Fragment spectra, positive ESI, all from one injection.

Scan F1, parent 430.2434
strong (>30%): 216.122 [C10H18NO4+] 159.065 [C7H11O4+]
medium (5-30%): 430.241 [precursor] 242.140 [C12H20NO4+ loss of C9H16O4] 217.124 176.088 160.068 123.116 [C9H15+] 115.039 [C5H7O3+] 102.093 [C5H12NO+] 99.041
Interpretation: [M+H]+ of C21H35NO8, probably COC(=O)CCC(=O)OCCN1C(C)(C)CC(OC(=O)CCC(=O)OC)CC1(C)C. Likely class: Carboxylic acids and derivatives. Estimated probability 0.78. Retention 227 s.
Ranked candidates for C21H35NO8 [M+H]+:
COC(=O)CCC(=O)OCCN1C(C)(C)CC(OC(=O)CCC(=O)OC)CC1(C)C (0.78)
something else (0.22)

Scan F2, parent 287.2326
strong (>30%): 184.168 [C11H22NO+ loss of C4H9NO2]
medium (5-30%): 185.172 127.111 [C8H15O+ loss of C7H16N2O2]
weak (<5%): 186.173 109.098
Interpretation: [M+H]+ of C15H30N2O3, probably carboxymethyl-dimethyl-[3-(octanoylamino)propyl]azanium, CCCCCCCC(=O)NCCC[N+](C)(C)CC(=O)[O-]. Estimated probability 0.82. Retention 246 s.
Ranked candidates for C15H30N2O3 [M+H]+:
carboxymethyl-dimethyl-[3-(octanoylamino)propyl]azanium, CCCCCCCC(=O)NCCC[N+](C)(C)CC(=O)[O-] (0.82)
something else (0.18)

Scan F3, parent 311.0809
strong (>30%): 156.076 [C6H10N3O2+ loss of C6H5NO2S] 156.011 [C6H6NO2S+ loss of C6H9N3O2] 108.044 [C6H6NO+]
medium (5-30%): 311.080 [precursor] 245.103 [C12H13N4O2+ loss of H2O2S] 230.080 218.022 173.059 157.078 157.014 155.067 154.060 [C6H8N3O2+ loss of C6H7NO2S] 141.053 92.050 [C6H6N+]
weak (<5%): 158.006 157.045 140.047 127.050 126.062 113.055 109.047 93.060
Interpretation: [M+H]+ of C12H14N4O4S, probably Sulfadimethoxine, COc1cc(NS(=O)(=O)c2ccc(N)cc2)nc(OC)n1. Likely class: Benzene and substituted derivatives. Estimated probability 0.78. Retention 264 s.
Ranked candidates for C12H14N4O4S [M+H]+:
Sulfadimethoxine, COc1cc(NS(=O)(=O)c2ccc(N)cc2)nc(OC)n1 (0.78)
sulphamoprine, COc1cc(OC)nc(NS(=O)(=O)c2ccc(N)cc2)n1 (0.09)
Sulfadoxine, COc1ncnc(NS(=O)(=O)c2ccc(N)cc2)c1OC (0.05)
something else (0.08)

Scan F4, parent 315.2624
strong (>30%): 212.200 [C13H26NO+ loss of C4H9NO2]
medium (5-30%): 213.202 155.142 [C10H19O+ loss of C7H16N2O2]
weak (<5%): 95.087
Interpretation: Tentatively 2-[3-(decanoylamino)propyl-dimethylazaniumyl]acetate, CCCCCCCCCC(=O)NCCC[N+](C)(C)CC(=O)[O-] (C17H34N2O3, [M+H]+). Estimated probability 0.54. Retention 305 s.
Ranked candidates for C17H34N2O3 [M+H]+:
2-[3-(decanoylamino)propyl-dimethylazaniumyl]acetate, CCCCCCCCCC(=O)NCCC[N+](C)(C)CC(=O)[O-] (0.54)
something else (0.46)

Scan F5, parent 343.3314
strong (>30%): 282.278 [C18H36NO+ loss of C2H7NO]
medium (5-30%): 327.307 326.304 [C20H40NO2+ loss of NH3] 283.280 255.229 [C16H31O2+ loss of C4H12N2]
weak (<5%): 256.235
Interpretation: Likely formula C20H42N2O2 ([M+H]+, ion C20H43N2O2+). Estimated probability 0.99. Retention 438 s.
Ranked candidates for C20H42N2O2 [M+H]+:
N-[2-(2-hydroxyethylamino)ethyl]hexadecanamide, CCCCCCCCCCCCCCCC(=O)NCCNCCO (0.30)
CCCCCCCCCCCCCCCC(=O)N(CCN)CCO (in silico) (0.09)
something else (0.61)

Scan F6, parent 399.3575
strong (>30%): 296.294 [C19H38NO+ loss of C4H9NO2]
medium (5-30%): 297.295 142.939
weak (<5%): 319.217 298.301
Interpretation: Likely pendecamaine, CCCCCCCCCCCCCCCC(=O)NCCC[N+](C)(C)CC(=O)[O-] or a close isomer (C23H46N2O3, [M+H]+). Likely class: Carboxylic acids and derivatives. Estimated probability 0.80. Retention 450 s.
Ranked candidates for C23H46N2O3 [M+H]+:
pendecamaine, CCCCCCCCCCCCCCCC(=O)NCCC[N+](C)(C)CC(=O)[O-] (0.80)
something else (0.20)

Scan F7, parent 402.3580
strong (>30%): 283.262 [C18H35O2+ loss of C5H13NO2]
medium (5-30%): 402.355 [precursor] 284.266
weak (<5%): 285.265 109.099 95.085
Interpretation: Likely 2-hexadecanoyloxyethyl-bis(2-hydroxyethyl)-methylazanium, CCCCCCCCCCCCCCCC(=O)OCC[N+](C)(CCO)CCO or a close isomer (C23H48NO4, [M]+). Estimated probability 0.70. Retention 475 s.
Ranked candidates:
2-hexadecanoyloxyethyl-bis(2-hydroxyethyl)-methylazanium, CCCCCCCCCCCCCCCC(=O)OCC[N+](C)(CCO)CCO as [M]+ (0.70)
2-[2-[2-(methylamino)ethoxy]ethoxy]ethyl hexadecanoate, CCCCCCCCCCCCCCCC(=O)OCCOCCOCCNC as [M+H]+ (0.05)
something else (0.25)

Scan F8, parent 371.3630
strong (>30%): 310.310 [C20H40NO+ loss of C2H7NO] 283.262 [C18H35O2+ loss of C4H12N2]
medium (5-30%): 355.340 354.338 [C22H44NO2+ loss of NH3] 311.314 284.265
weak (<5%): 371.359 [precursor] 312.315
Interpretation: Likely formula C22H46N2O2 ([M+H]+, ion C22H47N2O2+). Estimated probability 0.97. Retention 484 s.
Ranked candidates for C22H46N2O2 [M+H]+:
N-[2-(2-hydroxyethylamino)ethyl]octadecanamide, CCCCCCCCCCCCCCCCCC(=O)NCCNCCO (0.30)
N-(2-aminoethyl)-N-(2-hydroxyethyl)octadecanamide, CCCCCCCCCCCCCCCCCC(=O)N(CCN)CCO (0.03)
something else (0.67)

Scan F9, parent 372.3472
strong (>30%): 283.262 [C18H35O2+ loss of C4H11NO]
medium (5-30%): 372.348 [precursor] 354.337 [C22H44NO2+ loss of H2O] 311.314 310.307 [C20H40NO+ loss of C2H6O2] 284.265
weak (<5%): 285.270
Interpretation: Likely formula C22H45NO3 ([M+H]+, ion C22H46NO3+). Estimated probability 0.82. Retention 486 s.
Ranked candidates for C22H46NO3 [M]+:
2-hexadecanoyloxyethyl-(2-hydroxyethyl)-dimethylazanium, CCCCCCCCCCCCCCCC(=O)OCC[N+](C)(C)CCO (0.11)
something else (0.89)

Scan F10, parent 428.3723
strong (>30%): 309.276 [C20H37O2+ loss of C5H13NO2]
medium (5-30%): 428.377 [precursor] 386.176 385.176 311.311 310.308 [C20H40NO+ loss of C5H10O3] 310.281
Interpretation: The ion is C25H50NO4+. A better scan would help confirm this. Estimated probability 0.95. Retention 488 s.

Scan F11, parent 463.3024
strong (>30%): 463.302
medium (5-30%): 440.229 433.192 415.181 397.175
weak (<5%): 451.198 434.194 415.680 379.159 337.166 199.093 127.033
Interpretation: Best ion formula, uncertain: C25H44NaO6+. Another ion of the same compound would help confirm this. Retention 491 s.

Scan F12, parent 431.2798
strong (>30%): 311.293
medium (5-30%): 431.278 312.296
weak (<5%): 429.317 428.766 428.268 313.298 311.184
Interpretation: The ion is C26H39O5+. A better scan would help confirm this. Retention 521 s.

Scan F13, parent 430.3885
strong (>30%): 311.294 [C20H39O2+ loss of C5H13NO2]
medium (5-30%): 430.387 [precursor] 312.297
weak (<5%): 428.272 313.300 95.087
Interpretation: [M]+ of C25H52NO4; a weak lead is bis(2-hydroxyethyl)-methyl-(2-octadecanoyloxyethyl)azanium, CCCCCCCCCCCCCCCCCC(=O)OCC[N+](C)(CCO)CCO or something close to it. Estimated probability 0.62. Retention 522 s.
Ranked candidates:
bis(2-hydroxyethyl)-methyl-(2-octadecanoyloxyethyl)azanium, CCCCCCCCCCCCCCCCCC(=O)OCC[N+](C)(CCO)CCO as [M]+ (0.62)
2-(2-prop-2-enoxyethoxy)ethyl octadecanoate, C=CCOCCOCCOC(=O)CCCCCCCCCCCCCCCCC as [M+NH4]+ (0.04)
2-[2-[2-(methylamino)ethoxy]ethoxy]ethyl octadecanoate, CCCCCCCCCCCCCCCCCC(=O)OCCOCCOCCNC as [M+H]+ (0.03)
something else (0.31)

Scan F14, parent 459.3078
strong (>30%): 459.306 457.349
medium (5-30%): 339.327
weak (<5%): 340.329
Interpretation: Best ion formula, uncertain: C23H48KO6+. Another ion of the same compound would help confirm this. Retention 571 s.

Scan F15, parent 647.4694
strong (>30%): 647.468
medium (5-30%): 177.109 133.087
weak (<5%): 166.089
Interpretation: The ion is C33H68NaO10+. Another ion of the same compound would help confirm this. Retention 582 s.

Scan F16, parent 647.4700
strong (>30%): 647.469 [precursor]
weak (<5%): 377.213 [C16H34NaO8+] 166.089
Interpretation: Likely formula C33H68O10 ([M+Na]+, ion C33H68NaO10+). Likely class: Organooxygen compounds. Another ion of the same compound would help confirm this. Estimated probability 0.86. Retention 584 s.

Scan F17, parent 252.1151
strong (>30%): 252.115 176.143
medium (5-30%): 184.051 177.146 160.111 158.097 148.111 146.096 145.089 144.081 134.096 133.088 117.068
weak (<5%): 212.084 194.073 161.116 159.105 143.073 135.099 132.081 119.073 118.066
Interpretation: Small ions: 144.081 C10H10N+. Formula candidates: C14H19ClNO+ (89% of fragment height). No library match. Retention 853 s.

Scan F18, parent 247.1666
strong (>30%): 148.087 [C8H10N3+ loss of C4H9N3] 124.087 [C6H10N3+ loss of C6H9N3]
medium (5-30%): 165.113 [C8H13N4+ loss of C4H6N2] 125.089 107.061 [C6H7N2+ loss of C6H12N4]
weak (<5%): 206.138 189.112 166.116 149.088
Interpretation: Best ion formula, uncertain: C12H19N6+. Estimated probability 0.74. Retention 855 s.

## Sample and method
Organism listed for the study: Homo sapiens
Mass spectrometer: maXis
Material: child mattress dust
Health: no asthma
Data set: Mattress Dust
